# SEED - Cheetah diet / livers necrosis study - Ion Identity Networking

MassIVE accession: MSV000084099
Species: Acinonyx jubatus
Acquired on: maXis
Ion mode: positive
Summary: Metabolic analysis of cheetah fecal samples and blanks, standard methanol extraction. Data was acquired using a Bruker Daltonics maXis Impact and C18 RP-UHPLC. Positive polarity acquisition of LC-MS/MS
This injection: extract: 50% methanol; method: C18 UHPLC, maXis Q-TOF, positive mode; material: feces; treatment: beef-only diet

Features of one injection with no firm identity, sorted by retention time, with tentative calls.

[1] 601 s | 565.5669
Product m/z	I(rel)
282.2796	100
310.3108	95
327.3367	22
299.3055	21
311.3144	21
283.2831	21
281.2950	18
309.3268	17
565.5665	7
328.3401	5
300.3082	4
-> [M+H]+ of C36H72N2O2; probably N-[2-(hexadecanoylamino)ethyl]octadecanamide, CCCCCCCCCCCCCCCCCC(=O)NCCNC(=O)CCCCCCCCCCCCCCC or a near isomer. (p = 0.73).
Possible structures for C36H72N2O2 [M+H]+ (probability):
  N-[2-(hexadecanoylamino)ethyl]octadecanamide, CCCCCCCCCCCCCCCCCC(=O)NCCNC(=O)CCCCCCCCCCCCCCC 0.73
  other 0.27
Peak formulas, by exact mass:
  565.5665 = C36H73N2O2+ (precursor)
  327.3367 = C20H43N2O+
  310.3108 = C20H40NO+
  309.3268 = C20H41N2+
  299.3055 = C18H39N2O+
  282.2796 = C18H36NO+
  281.2950 = C18H37N2+

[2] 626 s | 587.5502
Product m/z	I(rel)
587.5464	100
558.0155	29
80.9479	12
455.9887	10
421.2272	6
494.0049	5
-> Tentative composition C36H72N2NaO2+. Another ion of the same compound would help confirm this.

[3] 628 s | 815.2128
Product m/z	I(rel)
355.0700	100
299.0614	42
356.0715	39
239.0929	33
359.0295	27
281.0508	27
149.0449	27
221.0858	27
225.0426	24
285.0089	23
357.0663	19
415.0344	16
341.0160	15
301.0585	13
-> By mass alone: 149.0449 C5H9O5+.

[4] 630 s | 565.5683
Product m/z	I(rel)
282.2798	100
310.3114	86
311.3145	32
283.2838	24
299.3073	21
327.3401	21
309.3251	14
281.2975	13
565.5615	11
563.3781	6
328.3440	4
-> [M+H]+ of C36H72N2O2; probably N-[2-(hexadecanoylamino)ethyl]octadecanamide, CCCCCCCCCCCCCCCCCC(=O)NCCNC(=O)CCCCCCCCCCCCCCC or a near isomer. (p = 0.73).
Possible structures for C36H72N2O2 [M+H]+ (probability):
  N-[2-(hexadecanoylamino)ethyl]octadecanamide, CCCCCCCCCCCCCCCCCC(=O)NCCNC(=O)CCCCCCCCCCCCCCC 0.73
  other 0.27
Peak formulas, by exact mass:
  565.5615 = C36H73N2O2+ (precursor)
  310.3114 = C20H40NO+
  282.2798 = C18H36NO+

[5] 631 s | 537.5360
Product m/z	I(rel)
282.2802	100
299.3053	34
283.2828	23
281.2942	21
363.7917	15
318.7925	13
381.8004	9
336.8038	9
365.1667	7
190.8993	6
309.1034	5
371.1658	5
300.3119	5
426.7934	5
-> [M+H]+ of C34H68N2O2; a weak lead is N-[2-(hexadecanoylamino)ethyl]hexadecanamide, CCCCCCCCCCCCCCCC(=O)NCCNC(=O)CCCCCCCCCCCCCCC or something close to it. (p = 0.65).
Possible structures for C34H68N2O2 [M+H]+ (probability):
  N-[2-(hexadecanoylamino)ethyl]hexadecanamide, CCCCCCCCCCCCCCCC(=O)NCCNC(=O)CCCCCCCCCCCCCCC 0.65
  other 0.35
Peak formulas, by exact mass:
  299.3053 = C18H39N2O+
  282.2802 = C18H36NO+

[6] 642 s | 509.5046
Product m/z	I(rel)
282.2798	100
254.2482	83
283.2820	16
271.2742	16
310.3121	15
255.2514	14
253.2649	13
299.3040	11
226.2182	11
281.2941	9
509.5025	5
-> [M+H]+ of C32H64N2O2; a weak lead is N-[2-(tetradecanoylamino)ethyl]hexadecanamide, CCCCCCCCCCCCCCCC(=O)NCCNC(=O)CCCCCCCCCCCCC or something close to it. (p = 0.50).
Possible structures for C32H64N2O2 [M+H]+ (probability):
  N-[2-(tetradecanoylamino)ethyl]hexadecanamide, CCCCCCCCCCCCCCCC(=O)NCCNC(=O)CCCCCCCCCCCCC 0.50
  other 0.50
Peak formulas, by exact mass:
  509.5025 = C32H65N2O2+ (precursor)
  282.2798 = C18H36NO+
  271.2742 = C16H35N2O+
  254.2482 = C16H32NO+
  253.2649 = C16H33N2+

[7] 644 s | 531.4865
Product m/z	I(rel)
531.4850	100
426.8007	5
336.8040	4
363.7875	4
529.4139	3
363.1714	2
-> Ion formula C32H64N2NaO2+; adduct and structure open. Another ion of the same compound would help confirm this.

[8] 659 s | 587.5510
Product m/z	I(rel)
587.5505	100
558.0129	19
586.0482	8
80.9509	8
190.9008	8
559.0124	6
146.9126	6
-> Likely inorganic or metal-containing ion. This scan alone may not settle the call. (p = 0.71)
